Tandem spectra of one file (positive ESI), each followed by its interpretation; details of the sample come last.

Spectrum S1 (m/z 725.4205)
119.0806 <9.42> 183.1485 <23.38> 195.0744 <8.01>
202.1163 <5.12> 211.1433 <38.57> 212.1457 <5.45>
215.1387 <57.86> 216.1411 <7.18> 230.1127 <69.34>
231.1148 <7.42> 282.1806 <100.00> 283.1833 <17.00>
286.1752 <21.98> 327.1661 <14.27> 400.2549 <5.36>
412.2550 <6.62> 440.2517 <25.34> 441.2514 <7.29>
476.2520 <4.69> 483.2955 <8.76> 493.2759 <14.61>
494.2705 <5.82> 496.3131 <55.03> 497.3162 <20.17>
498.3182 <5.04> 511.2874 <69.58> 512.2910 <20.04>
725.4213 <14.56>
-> Ion C33H57N8O10+, likely [M+H]+ of C33H56N8O10; structure open. Confidence 0.78. Retention 3.1 min.
Peak formulas, by exact mass: 119.0806 C4H11N2O2+; 195.0744 C9H11N2O3+; 215.1387 C10H19N2O3+; 282.1806 C14H24N3O3+; 440.2517 C25H34N3O4+; 725.4213 C33H57N8O10+ precursor

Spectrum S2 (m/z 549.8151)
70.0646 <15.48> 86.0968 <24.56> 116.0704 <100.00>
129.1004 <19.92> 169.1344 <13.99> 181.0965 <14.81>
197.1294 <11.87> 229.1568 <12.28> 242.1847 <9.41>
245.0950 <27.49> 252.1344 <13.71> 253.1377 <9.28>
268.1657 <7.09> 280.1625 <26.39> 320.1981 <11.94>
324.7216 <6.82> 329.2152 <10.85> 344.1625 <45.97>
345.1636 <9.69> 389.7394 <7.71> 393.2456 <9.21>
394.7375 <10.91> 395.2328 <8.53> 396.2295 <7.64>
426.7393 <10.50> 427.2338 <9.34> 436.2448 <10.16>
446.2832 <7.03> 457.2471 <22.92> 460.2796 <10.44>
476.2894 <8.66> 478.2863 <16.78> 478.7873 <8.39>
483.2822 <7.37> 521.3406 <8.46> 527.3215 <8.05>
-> Fragments with one fitting formula: 116.0704 C5H10NO2+, 86.0968 C5H12N+, 70.0646 C4H8N+. Often a marker: 86.0968 (leucine or isoleucine immonium), 70.0646 (proline immonium); isomers are possible. No confident formula. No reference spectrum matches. Retention 3.3 min.

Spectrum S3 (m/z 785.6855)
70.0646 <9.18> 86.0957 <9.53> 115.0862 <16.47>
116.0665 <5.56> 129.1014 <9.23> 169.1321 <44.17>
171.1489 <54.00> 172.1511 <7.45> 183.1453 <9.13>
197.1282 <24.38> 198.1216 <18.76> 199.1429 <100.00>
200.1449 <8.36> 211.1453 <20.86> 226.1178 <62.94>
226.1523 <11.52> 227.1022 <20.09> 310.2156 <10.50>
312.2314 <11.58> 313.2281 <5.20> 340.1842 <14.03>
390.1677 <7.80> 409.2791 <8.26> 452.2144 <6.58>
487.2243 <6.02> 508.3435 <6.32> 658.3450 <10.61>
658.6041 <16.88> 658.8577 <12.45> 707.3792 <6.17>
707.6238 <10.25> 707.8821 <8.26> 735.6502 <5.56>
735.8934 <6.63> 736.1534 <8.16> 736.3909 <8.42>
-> Fragments with one fitting formula: 171.1489 C9H19N2O+, 115.0862 C5H11N2O+, 86.0957 C5H12N+, 70.0646 C4H8N+. No confident formula. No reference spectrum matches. Retention 3.5 min.

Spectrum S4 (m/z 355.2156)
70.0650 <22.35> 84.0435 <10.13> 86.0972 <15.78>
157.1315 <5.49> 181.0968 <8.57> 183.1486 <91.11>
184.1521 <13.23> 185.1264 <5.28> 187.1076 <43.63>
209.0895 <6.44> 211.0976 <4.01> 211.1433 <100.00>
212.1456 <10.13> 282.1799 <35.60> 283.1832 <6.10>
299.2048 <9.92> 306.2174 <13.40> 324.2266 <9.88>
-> Fragments with one fitting formula: 84.0435 C4H6NO+, 70.0650 C4H8N+. Often a marker: 70.0650 (proline immonium); isomers are possible. No confident formula. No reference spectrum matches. Retention 3.1 min.

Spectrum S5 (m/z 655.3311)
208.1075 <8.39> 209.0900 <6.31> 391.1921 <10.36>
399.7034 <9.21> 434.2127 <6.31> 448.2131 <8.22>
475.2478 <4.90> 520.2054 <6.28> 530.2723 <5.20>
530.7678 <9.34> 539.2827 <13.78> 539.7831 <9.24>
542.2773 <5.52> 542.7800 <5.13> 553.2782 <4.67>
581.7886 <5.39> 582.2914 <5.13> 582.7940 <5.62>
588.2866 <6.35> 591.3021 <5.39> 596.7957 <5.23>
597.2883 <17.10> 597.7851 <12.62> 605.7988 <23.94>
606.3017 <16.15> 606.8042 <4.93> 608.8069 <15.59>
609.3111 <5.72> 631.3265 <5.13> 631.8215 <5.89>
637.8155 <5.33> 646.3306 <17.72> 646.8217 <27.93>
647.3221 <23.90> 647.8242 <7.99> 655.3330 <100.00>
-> No confident formula. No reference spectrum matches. Retention 3.4 min.

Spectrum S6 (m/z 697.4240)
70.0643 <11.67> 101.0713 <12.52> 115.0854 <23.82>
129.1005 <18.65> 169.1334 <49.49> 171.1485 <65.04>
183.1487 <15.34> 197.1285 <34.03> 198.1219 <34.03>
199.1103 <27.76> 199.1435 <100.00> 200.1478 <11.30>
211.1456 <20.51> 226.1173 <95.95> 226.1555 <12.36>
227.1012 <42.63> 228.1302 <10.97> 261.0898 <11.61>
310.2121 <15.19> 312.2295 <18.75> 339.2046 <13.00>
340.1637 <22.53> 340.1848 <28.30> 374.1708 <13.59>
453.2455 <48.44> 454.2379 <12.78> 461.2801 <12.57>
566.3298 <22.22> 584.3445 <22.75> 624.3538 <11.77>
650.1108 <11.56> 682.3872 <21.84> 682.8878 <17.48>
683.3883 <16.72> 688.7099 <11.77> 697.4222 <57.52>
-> Ion C32H57N8O9+, likely [M+H]+ of C32H56N8O9; structure open. This scan alone may not settle the call. Confidence 0.90. Retention 3.5 min.
Peak formulas, by exact mass: 70.0643 C4H8N+; 101.0713 C4H9N2O+; 115.0854 C5H11N2O+; 169.1334 C9H17N2O+; 171.1485 C9H19N2O+; 197.1285 C10H17N2O2+; 198.1219 C9H16N3O2+; 199.1103 C14H15O+; 199.1435 C10H19N2O2+; 228.1302 C5H18N5O5+; 312.2295 C21H30NO+; 339.2046 C21H27N2O2+; 340.1637 C19H22N3O3+; 584.3445 C31H46N5O6+; 624.3538 C30H50N5O9+; 697.4222 C32H57N8O9+ precursor

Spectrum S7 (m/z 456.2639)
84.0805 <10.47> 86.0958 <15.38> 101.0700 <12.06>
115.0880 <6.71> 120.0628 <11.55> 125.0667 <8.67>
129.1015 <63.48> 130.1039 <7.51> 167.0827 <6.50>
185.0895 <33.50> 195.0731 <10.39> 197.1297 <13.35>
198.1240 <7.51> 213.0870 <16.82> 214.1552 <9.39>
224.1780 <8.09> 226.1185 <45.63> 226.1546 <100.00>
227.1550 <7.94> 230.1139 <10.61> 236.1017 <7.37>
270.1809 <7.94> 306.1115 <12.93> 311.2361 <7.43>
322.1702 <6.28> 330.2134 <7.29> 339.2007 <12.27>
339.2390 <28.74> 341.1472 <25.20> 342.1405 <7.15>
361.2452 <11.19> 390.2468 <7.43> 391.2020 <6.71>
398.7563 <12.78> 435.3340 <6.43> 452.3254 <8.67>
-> Fragments with one fitting formula: 101.0700 C4H9N2O+, 86.0958 C5H12N+, 84.0805 C5H10N+. Often a marker: 86.0958 (leucine or isoleucine immonium); isomers are possible. No confident formula. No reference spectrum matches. Retention 3.2 min.

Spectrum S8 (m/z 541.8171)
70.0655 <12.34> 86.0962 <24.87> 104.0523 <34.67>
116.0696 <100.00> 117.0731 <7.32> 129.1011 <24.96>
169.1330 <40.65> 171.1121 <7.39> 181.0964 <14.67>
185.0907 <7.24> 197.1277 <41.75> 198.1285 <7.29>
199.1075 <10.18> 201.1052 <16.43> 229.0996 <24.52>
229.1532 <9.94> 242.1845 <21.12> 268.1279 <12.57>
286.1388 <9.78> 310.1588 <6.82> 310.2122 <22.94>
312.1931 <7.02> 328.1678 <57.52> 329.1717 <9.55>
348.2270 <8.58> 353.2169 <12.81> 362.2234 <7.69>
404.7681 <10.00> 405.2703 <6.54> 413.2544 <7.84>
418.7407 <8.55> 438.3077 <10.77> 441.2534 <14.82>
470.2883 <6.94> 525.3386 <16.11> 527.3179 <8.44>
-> Fragments with one fitting formula: 116.0696 C5H10NO2+, 86.0962 C5H12N+, 70.0655 C4H8N+. Often a marker: 86.0962 (leucine or isoleucine immonium); isomers are possible. No confident formula. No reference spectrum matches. Retention 3.5 min.

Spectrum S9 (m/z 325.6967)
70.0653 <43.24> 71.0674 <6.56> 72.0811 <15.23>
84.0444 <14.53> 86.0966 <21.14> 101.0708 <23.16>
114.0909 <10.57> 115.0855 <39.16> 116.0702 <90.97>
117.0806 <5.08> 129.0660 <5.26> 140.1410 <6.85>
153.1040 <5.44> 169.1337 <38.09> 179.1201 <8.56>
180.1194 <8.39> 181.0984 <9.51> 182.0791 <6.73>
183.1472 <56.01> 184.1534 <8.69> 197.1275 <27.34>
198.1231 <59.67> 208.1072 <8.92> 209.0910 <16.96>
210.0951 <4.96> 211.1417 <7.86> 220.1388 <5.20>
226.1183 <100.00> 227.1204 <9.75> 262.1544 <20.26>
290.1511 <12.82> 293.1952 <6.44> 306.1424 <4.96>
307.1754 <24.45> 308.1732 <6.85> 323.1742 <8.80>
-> Fragments with one fitting formula: 116.0702 C5H10NO2+, 115.0855 C5H11N2O+, 101.0708 C4H9N2O+, 86.0966 C5H12N+, 84.0444 C4H6NO+, 72.0811 C4H10N+, 70.0653 C4H8N+. Often a marker: 86.0966 (leucine or isoleucine immonium), 70.0653 (proline immonium); isomers are possible. No confident formula. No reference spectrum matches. Retention 3.1 min.

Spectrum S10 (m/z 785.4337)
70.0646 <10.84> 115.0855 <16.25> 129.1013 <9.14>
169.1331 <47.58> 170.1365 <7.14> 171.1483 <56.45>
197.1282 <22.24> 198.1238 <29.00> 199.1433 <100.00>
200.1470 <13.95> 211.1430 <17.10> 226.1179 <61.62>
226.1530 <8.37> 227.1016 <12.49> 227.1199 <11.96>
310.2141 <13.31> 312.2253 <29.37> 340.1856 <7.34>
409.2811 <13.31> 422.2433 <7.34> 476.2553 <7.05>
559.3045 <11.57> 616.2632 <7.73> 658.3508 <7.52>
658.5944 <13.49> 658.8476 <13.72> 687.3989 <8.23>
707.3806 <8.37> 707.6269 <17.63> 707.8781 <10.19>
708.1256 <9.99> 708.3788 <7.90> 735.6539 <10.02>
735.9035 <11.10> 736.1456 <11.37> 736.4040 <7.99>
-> Fragments with one fitting formula: 169.1331 C9H17N2O+, 115.0855 C5H11N2O+, 70.0646 C4H8N+. No confident formula. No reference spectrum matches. Retention 3.5 min.

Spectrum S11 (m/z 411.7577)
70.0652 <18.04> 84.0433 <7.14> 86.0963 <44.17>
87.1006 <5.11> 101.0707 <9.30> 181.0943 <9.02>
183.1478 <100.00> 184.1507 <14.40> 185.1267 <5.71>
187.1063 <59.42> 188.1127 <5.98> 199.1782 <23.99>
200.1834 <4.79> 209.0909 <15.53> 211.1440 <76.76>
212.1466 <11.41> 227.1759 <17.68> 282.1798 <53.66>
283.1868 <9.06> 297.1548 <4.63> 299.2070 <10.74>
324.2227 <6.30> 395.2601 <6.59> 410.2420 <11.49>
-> Fragments with one fitting formula: 101.0707 C4H9N2O+, 86.0963 C5H12N+, 70.0652 C4H8N+. Often a marker: 86.0963 (leucine or isoleucine immonium), 70.0652 (proline immonium); isomers are possible. No confident formula. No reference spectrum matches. Retention 3.5 min.

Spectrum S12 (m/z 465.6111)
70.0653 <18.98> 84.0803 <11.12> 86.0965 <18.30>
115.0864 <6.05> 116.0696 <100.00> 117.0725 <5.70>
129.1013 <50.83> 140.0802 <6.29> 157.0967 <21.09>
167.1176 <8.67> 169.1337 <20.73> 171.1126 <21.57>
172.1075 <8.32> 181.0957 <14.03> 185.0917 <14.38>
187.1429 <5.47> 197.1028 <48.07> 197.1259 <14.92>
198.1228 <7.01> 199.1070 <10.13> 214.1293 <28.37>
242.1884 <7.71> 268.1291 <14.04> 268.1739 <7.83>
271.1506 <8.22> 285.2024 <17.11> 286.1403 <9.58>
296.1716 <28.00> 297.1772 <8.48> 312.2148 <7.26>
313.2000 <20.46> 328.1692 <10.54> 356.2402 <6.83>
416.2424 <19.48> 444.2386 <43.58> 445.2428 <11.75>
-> Fragments with one fitting formula: 169.1337 C9H17N2O+, 167.1176 C9H15N2O+, 116.0696 C5H10NO2+, 115.0864 C5H11N2O+, 86.0965 C5H12N+, 84.0803 C5H10N+, 70.0653 C4H8N+. Often a marker: 86.0965 (leucine or isoleucine immonium), 70.0653 (proline immonium); isomers are possible. No confident formula. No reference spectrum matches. Retention 3.4 min.

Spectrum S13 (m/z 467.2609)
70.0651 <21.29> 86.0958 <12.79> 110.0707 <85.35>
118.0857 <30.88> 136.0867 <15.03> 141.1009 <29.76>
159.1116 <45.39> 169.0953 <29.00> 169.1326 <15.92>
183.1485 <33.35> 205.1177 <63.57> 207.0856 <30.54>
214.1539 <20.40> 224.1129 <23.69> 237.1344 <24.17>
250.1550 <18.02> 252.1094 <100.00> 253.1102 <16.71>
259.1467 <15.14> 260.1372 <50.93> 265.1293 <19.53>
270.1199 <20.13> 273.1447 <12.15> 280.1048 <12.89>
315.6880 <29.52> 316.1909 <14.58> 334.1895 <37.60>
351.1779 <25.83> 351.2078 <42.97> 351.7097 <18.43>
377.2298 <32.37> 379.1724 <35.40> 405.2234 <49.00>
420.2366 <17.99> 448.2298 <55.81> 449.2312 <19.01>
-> Fragments with one fitting formula: 118.0857 C5H12NO2+, 86.0958 C5H12N+, 70.0651 C4H8N+. Often a marker: 70.0651 (proline immonium); isomers are possible. No confident formula. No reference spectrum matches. Retention 3.1 min.

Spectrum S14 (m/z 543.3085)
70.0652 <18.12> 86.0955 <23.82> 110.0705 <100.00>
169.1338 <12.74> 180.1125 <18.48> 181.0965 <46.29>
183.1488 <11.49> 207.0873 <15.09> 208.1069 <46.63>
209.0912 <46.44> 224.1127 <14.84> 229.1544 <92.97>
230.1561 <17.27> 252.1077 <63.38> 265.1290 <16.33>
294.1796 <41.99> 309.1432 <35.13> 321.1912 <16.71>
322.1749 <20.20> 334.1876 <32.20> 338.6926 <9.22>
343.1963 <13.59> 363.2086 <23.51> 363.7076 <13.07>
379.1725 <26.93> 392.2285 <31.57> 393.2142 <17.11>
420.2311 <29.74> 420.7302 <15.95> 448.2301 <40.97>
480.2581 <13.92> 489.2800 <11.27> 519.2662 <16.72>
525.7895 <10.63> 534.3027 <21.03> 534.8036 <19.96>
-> Fragments with one fitting formula: 169.1338 C9H17N2O+, 86.0955 C5H12N+, 70.0652 C4H8N+. Often a marker: 86.0955 (leucine or isoleucine immonium), 70.0652 (proline immonium); isomers are possible. No confident formula. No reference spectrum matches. Retention 3.2 min.

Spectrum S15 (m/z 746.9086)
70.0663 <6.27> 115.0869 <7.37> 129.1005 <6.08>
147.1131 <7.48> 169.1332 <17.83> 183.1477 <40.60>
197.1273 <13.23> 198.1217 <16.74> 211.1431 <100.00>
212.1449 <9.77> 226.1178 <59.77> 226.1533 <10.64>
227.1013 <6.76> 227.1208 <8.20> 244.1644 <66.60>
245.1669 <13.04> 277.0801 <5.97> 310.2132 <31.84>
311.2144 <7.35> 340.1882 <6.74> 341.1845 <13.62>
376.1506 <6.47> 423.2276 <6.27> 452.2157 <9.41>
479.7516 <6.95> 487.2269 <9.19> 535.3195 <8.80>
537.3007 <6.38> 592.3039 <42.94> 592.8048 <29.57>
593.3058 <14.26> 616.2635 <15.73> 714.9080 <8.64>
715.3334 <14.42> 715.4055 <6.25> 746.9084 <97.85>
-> Fragments with one fitting formula: 169.1332 C9H17N2O+, 115.0869 C5H11N2O+. No confident formula. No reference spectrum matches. Retention 3.4 min.

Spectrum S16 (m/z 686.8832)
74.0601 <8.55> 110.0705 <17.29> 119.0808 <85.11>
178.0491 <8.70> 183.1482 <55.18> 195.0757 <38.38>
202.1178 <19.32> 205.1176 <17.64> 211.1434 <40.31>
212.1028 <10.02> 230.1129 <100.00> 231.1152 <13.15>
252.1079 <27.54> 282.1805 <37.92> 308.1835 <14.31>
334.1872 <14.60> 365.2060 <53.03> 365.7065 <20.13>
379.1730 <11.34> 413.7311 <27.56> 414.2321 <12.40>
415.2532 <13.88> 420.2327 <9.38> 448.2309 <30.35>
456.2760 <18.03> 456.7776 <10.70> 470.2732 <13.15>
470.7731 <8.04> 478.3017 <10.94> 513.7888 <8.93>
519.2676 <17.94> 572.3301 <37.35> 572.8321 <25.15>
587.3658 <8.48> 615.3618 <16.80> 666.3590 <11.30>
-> Fragments with one fitting formula: 74.0601 C3H8NO+. No confident formula. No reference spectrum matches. Retention 3.4 min.

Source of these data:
Organism: Homo sapiens
Mass spectrometer: maXis
Preparation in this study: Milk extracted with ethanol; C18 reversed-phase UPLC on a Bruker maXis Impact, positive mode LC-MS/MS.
Study design: Human breast milk from mothers of late preterm infants was profiled by untargeted metabolomics.
Method: C18 RP-UPLC, positive mode, Bruker maXis Impact
Extract: ethanol
Clinical group: healthy
Material: breast milk
Repository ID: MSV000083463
